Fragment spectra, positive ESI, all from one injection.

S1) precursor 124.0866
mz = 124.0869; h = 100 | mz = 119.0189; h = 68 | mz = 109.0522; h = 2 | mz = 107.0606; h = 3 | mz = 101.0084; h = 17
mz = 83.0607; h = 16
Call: Ion formula probably C6H10N3+. The call may need more than this one scan. RT 55 s.

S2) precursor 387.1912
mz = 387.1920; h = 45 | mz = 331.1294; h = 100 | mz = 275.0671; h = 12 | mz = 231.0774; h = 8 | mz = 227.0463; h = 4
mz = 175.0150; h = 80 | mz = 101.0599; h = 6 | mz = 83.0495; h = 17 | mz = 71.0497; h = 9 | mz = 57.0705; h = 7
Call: Ion formula probably C21H27N2O5+. Confidence 0.75. RT 48 s.
Annotated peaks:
- 387.1920 C21H27N2O5+ precursor
- 331.1294 C17H19N2O5+ loss of C4H8
- 275.0671 C13H11N2O5+ loss of C8H16
- 101.0599 C5H9O2+
- 83.0495 C5H7O+
- 71.0497 C4H7O+
- 57.0705 C4H9+

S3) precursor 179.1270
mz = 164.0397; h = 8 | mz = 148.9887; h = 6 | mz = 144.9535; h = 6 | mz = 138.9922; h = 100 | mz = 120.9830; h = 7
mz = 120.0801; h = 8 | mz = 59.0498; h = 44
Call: Ion formula C8H19O4+; adduct and structure open. A better scan would help confirm this. RT 61 s.

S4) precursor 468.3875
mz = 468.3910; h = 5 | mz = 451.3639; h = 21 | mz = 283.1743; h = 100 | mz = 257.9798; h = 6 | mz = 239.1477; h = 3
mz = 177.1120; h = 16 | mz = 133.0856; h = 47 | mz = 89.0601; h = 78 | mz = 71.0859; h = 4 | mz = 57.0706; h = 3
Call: Ion C24H54NO7+, likely [M+NH4]+ of C24H50O7; structure open. Class: Organooxygen compounds. Confidence 0.83. RT 51 s.
Chance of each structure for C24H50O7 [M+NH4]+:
- Hexaethylene glycol monododecyl ether, CCCCCCCCCCCCOCCOCCOCCOCCOCCOCCO: 38%
- CCCCCCCCCCC(C)OCCOCCOCCOCCOCCOCCO (in silico): 5%
- none of these: 57%
Annotated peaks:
- 468.3910 C24H54NO7+ precursor
- 451.3639 C24H51O7+ loss of NH3
- 283.1743 C12H27O7+ loss of C12H27N

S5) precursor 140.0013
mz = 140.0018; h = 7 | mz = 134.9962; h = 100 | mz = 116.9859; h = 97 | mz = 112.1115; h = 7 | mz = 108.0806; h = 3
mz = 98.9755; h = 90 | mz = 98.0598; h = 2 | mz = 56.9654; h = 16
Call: Reads as inorganic or metal-containing ion. Confidence 0.80. RT 51 s.

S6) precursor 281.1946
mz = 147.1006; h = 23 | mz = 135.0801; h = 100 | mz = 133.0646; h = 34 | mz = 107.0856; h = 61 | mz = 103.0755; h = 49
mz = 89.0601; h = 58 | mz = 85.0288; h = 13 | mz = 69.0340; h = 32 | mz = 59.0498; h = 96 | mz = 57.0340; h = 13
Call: By mass alone: 135.0801 C9H11O+, 107.0856 C8H11+, 103.0755 C5H11O2+, 89.0601 C4H9O2+, 69.0340 C4H5O+, 57.0340 C3H5O+. Commonly read as 89.0601 (polyethylene glycol unit), though other structures fit. Formula: undetermined. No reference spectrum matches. RT 58 s.

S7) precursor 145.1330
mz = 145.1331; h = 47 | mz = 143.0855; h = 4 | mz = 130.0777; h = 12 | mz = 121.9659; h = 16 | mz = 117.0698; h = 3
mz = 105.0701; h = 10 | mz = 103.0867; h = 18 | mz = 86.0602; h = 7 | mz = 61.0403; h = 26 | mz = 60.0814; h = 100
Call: Tentatively 1,3-Dipropan-2-ylurea, CC(C)NC(=O)NC(C)C or a related isomer (C7H16N2O, [M+H]+). Class: Organic carbonic acids and derivatives. Confidence 0.62. RT 48 s.
Chance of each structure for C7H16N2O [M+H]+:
- 1,3-Dipropan-2-ylurea, CC(C)NC(=O)NC(C)C: 39%
- none of these: 61%
Annotated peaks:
- 145.1331 C7H17N2O+ precursor
- 103.0867 C4H11N2O+ loss of C3H6
- 86.0602 C4H8NO+ loss of C3H9N
- 60.0814 C3H10N+ loss of C4H7NO

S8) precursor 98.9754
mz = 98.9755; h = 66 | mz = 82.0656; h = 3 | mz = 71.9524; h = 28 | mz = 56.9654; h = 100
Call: Reads as inorganic or metal-containing ion. Confidence 0.80. RT 62 s.

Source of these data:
Source: Homo sapiens
Mass spectrometer: Q-Exactive HF
This injection: treatment: before mindfulness training (control); time: before training
Project: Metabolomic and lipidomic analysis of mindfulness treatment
Keywords: Metabolomics, lipidomics, LC-MS, mindfulness meditation
Accession: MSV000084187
